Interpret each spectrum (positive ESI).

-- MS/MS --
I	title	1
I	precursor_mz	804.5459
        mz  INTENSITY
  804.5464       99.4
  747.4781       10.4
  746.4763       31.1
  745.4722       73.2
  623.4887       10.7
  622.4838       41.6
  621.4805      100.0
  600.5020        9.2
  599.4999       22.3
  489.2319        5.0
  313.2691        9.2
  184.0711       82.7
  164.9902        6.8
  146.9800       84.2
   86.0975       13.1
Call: Tentatively the lipid PC 36:4 (C44H80NO8P, [M+Na]+). Confidence 0.61. tR 9.1 min.
Annotated peaks: 86.0975: C5H12N+ | 804.5464: C44H80NNaO8P+ (precursor)

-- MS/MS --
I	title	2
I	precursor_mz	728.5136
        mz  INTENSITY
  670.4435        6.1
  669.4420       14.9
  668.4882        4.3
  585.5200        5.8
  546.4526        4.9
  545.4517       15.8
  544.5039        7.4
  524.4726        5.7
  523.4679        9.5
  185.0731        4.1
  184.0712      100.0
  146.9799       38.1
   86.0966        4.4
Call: Ion formula probably C38H76NNaO8P+. A better scan would help confirm this. Confidence 0.64. tR 9.1 min.
Annotated peaks: 86.0966: C5H12N+ | 585.5200: C37H70NaO3+

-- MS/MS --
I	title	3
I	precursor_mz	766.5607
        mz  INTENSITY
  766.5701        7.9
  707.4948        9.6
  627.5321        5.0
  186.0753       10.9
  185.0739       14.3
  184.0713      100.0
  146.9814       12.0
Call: Ion formula probably C40H81NO10P+. tR 8.9 min.

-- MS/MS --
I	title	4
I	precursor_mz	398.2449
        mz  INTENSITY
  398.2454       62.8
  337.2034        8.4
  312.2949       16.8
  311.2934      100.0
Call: Composition C26H33NNaO+; not identified further. This ion alone may not settle the call. Much of the strong signal is not assigned to this ion. tR 7.7 min.

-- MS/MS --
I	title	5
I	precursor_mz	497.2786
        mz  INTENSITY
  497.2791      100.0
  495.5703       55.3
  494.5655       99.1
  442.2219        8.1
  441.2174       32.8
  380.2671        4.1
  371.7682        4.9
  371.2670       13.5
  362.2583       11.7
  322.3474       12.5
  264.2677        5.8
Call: Ion formula probably C24H41N4O5S+. A better scan would help confirm this. Much of the strong signal is not assigned to this ion. tR 7.8 min.

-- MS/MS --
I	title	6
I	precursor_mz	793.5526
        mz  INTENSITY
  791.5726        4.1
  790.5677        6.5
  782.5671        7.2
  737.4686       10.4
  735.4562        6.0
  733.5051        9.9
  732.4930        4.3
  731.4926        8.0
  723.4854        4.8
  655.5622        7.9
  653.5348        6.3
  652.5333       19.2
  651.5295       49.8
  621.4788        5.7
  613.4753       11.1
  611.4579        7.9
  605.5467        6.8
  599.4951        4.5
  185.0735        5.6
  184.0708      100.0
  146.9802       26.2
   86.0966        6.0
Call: Ion formula probably C45H79NO8P+. What was isolated is the M+1 isotope of that ion. tR 9.1 min.

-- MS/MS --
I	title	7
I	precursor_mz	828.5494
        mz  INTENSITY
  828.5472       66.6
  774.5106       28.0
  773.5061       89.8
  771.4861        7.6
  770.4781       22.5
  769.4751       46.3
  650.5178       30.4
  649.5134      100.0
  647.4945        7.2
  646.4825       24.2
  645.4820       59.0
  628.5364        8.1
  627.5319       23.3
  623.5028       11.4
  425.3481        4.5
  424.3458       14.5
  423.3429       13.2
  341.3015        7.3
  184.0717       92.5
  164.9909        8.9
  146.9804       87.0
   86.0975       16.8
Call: Ion formula probably C46H80NNaO8P+. Confidence 0.53. tR 8.6 min.
Annotated peaks: 86.0975: C5H12N+ | 423.3429: C24H48NaO4+ | 769.4751: C43H71NaO8P+ (loss of C3H9N) | 773.5061: C43H75NaO8P+ (loss of C3H5N) | 828.5472: C46H80NNaO8P+ (precursor)

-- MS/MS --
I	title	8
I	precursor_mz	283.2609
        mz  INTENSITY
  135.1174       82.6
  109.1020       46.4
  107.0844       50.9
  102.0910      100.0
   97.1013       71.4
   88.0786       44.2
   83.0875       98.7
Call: Composition C18H35O2+; not identified further. tR 8.5 min.

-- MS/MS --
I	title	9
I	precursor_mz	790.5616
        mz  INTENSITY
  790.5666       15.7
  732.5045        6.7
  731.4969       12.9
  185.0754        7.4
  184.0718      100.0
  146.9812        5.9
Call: Composition C42H81NO10P+; not identified further. A better scan would help confirm this. tR 8.4 min.

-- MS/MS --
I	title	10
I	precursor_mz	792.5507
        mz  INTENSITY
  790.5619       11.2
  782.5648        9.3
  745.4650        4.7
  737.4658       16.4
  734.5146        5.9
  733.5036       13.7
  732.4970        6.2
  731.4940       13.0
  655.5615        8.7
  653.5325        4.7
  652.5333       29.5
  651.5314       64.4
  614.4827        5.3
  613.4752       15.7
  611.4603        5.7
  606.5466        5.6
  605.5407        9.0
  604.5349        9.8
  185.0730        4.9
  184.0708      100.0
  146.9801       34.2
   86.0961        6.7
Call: Ion formula probably C45H79NO8P+. A better scan would help confirm this. tR 9.1 min.

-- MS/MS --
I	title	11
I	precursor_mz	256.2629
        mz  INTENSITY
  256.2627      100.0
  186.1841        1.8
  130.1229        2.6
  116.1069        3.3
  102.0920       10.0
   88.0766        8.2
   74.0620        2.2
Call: [M+H]+ of C16H33NO; probably Palmitamide, CCCCCCCCCCCCCCCC(N)=O or a near isomer. Confidence 0.75. tR 7.7 min.
Annotated peaks: 88.0766: C4H10NO+ | 102.0920: C5H12NO+ | 116.1069: C6H14NO+ | 130.1229: C7H16NO+ | 256.2627: C16H34NO+ (precursor)
Structure candidates for C16H33NO [M+H]+, most likely first: Palmitamide, CCCCCCCCCCCCCCCC(N)=O, p=75% | none of these, p=25%

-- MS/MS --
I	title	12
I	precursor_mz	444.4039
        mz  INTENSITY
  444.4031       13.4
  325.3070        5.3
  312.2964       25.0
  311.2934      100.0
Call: Ion formula probably C26H54NO4+. Confidence 0.68. tR 7.9 min.
Annotated peaks: 311.2934: C20H39O2+ | 444.4031: C26H54NO4+ (precursor)
Structure candidates for C26H54NO4 [M]+, most likely first: CCCCCCCCCCCCCCCCCC(=O)OCC[N+](C)(C)CCOCCO (in silico), p=11% | none of these, p=89%

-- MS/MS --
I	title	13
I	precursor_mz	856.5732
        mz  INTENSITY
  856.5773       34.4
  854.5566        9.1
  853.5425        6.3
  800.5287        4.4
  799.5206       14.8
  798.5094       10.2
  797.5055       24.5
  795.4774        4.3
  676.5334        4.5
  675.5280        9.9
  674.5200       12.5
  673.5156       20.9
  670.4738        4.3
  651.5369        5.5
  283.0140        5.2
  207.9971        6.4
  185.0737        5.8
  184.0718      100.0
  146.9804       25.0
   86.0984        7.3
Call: Ion formula probably C48H82NNaO8P+. What was isolated is the M+2 isotope of that ion. Confidence 0.80. tR 8.4 min.

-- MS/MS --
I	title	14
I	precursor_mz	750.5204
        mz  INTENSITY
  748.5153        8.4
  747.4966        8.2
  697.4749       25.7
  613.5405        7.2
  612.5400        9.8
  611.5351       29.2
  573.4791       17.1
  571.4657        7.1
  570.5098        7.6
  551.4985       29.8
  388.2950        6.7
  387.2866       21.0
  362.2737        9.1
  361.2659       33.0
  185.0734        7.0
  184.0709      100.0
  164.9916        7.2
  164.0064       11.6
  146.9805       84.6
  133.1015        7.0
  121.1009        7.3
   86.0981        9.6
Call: Small ions: 133.1015 C10H13+, 121.1009 C9H13+. tR 9.1 min.

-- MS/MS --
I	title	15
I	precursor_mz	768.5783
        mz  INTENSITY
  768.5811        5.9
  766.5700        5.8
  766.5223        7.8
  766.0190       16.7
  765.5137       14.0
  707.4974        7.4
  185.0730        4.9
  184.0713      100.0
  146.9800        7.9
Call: Ion formula probably C44H81NO7P+. What was isolated is the M+2 isotope of that ion. tR 8.8 min.

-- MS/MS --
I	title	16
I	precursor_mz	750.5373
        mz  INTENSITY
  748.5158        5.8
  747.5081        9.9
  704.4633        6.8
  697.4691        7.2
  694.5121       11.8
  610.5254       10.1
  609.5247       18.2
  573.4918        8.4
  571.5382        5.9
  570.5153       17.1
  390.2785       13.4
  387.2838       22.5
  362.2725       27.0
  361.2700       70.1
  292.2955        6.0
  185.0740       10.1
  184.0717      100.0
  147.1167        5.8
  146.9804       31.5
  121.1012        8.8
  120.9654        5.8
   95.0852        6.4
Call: Composition C43H77NO7P+; not identified further. tR 8.8 min.

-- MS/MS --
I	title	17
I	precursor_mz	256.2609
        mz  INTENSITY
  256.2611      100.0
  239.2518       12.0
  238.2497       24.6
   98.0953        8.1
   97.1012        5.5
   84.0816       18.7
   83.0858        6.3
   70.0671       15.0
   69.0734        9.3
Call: Losses from the precursor: H2O to 238.2497. tR 8.7 min.

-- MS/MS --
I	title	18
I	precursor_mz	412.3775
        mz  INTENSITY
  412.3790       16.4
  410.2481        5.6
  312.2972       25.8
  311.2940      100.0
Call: Ion formula probably C25H50NO3+. Confidence 0.74. tR 7.8 min.
Annotated peaks: 311.2940: C20H39O2+ | 412.3790: C25H50NO3+ (precursor)
Structure candidates for C25H50NO3 [M]+, most likely first: 2-(4-methylmorpholin-4-ium-4-yl)ethyl octadecanoate, CCCCCCCCCCCCCCCCCC(=O)OCC[N+]1(C)CCOCC1, p=24% | none of these, p=76%

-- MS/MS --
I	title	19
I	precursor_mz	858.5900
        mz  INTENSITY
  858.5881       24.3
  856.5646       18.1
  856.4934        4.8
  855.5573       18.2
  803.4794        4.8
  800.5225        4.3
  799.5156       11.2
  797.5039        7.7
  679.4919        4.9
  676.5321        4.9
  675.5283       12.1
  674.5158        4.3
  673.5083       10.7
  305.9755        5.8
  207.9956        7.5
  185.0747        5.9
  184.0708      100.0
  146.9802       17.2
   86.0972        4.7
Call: Ion formula probably C48H84NNaO8P+. What was isolated is the M+2 isotope of that ion. Confidence 0.59. tR 8.9 min.

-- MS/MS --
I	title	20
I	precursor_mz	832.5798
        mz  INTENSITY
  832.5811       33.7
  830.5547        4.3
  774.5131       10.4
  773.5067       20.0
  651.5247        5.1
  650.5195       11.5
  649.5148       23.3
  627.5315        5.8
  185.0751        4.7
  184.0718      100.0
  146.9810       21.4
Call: Ion formula probably C46H84NNaO8P+. Likely class: Glycerophospholipids. Confidence 0.61. tR 8.4 min.
Annotated peaks: 146.9810: C2H5NaO4P+ | 773.5067: C43H75NaO8P+ (loss of C3H9N) | 774.5131: C43H76NaO8P+• | 832.5811: C46H84NNaO8P+ (precursor)

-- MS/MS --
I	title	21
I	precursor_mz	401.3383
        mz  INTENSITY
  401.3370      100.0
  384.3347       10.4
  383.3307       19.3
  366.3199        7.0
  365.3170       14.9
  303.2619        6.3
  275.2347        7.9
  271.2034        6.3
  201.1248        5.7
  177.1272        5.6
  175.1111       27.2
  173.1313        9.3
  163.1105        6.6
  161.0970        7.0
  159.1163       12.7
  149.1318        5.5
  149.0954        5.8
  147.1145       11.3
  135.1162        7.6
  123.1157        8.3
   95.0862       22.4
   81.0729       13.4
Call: Losses from the precursor: 2 H2O to 365.3170. Tentative formulas, best first: C27H45O2+ 0.60. If C27H45O2+: fragment formulas: 383.3307 C27H43O+, 177.1272 C12H17O+, 175.1111 C12H15O+, 161.0970 C11H13O+, 159.1163 C12H15+, 149.1318 C11H17+, 149.0954 C10H13O+, 135.1162 C10H15+, 95.0862 C7H11+. tR 8.9 min.

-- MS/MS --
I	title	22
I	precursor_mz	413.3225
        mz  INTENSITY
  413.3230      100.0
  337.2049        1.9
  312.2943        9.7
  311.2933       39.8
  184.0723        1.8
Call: Unassigned. tR 8.0 min.

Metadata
Source: Mus musculus
Acquired on: impact
Preparation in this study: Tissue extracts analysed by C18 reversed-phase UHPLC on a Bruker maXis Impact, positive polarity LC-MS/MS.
Material: uterus
Treatment: Trichomonas colonization
Method: C18 RP-UHPLC positive maXis Impact
Repository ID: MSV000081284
